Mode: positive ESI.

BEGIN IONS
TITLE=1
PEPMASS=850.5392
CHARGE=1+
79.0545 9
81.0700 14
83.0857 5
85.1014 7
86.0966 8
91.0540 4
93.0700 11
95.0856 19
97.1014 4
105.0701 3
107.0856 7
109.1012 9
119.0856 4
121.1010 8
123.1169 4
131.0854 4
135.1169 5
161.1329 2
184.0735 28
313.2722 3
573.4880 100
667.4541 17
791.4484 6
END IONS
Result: Small ions: 121.1010 C9H13+, 109.1012 C8H13+, 107.0856 C8H11+, 95.0856 C7H11+, 93.0700 C7H9+, 86.0966 C5H12N+, 85.1014 C6H13+, 83.0857 C6H11+, 81.0700 C6H9+, 79.0545 C6H7+. Formula: undetermined. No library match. Observed at 317 s.

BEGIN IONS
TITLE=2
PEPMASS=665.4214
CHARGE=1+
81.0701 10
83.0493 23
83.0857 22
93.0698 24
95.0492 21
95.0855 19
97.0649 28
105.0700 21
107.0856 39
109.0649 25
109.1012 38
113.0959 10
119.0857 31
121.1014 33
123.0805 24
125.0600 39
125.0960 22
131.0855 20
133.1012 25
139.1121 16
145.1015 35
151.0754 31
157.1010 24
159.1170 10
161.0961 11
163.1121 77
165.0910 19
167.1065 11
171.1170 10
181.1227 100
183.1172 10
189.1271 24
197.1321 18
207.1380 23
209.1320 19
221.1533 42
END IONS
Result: Formula candidates: C44H57O5+ (100% of fragment height). If right, neutral C44H56O5, [M+H]+. Assuming C44H57O5+: fragments: 221.1533 C14H21O2+, 209.1320 C16H17+, 207.1380 C13H19O2+, 197.1321 C15H17+, 189.1271 C13H17O+, 183.1172 C14H15+, 181.1227 C11H17O2+, 171.1170 C13H15+, 167.1065 C10H15O2+, 165.0910 C10H13O2+, 163.1121 C11H15O+, 161.0961 C11H13O+, 159.1170 C12H15+, 157.1010 C12H13+, 151.0754 C9H11O2+, 145.1015 C11H13+, 139.1121 C9H15O+, 133.1012 C10H13+, 131.0855 C10H11+, 125.0960 C8H13O+, 125.0600 C7H9O2+, 123.0805 C8H11O+, 121.1014 C9H13+, 119.0857 C9H11+, 113.0959 C7H13O+, 109.1012 C8H13+, 109.0649 C7H9O+, 107.0856 C8H11+, 105.0700 C8H9+, 97.0649 C6H9O+, 95.0855 C7H11+, 95.0492 C6H7O+, 93.0698 C7H9+, 83.0857 C6H11+, 83.0493 C5H7O+, 81.0701 C6H9+. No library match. Observed at 305 s.

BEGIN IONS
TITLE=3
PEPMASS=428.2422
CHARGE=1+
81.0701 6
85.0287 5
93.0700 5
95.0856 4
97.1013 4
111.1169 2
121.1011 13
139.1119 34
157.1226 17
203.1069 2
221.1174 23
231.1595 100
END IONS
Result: Small ions: 157.1226 C9H17O2+, 139.1119 C9H15O+, 121.1011 C9H13+, 93.0700 C7H9+, 81.0701 C6H9+. Formula candidates: C25H34NO5+ (100% of fragment height). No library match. Observed at 140 s.

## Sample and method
Species: Cucumis melo (melon)
Mass spectrometer: Q Exactive
Sample: time: 5 days; treatment: co-inoculation Pseudomonas chlororaphis 1606 + Bacillus subtilis triple mutant; material: leaves
Title: bacterized leaves
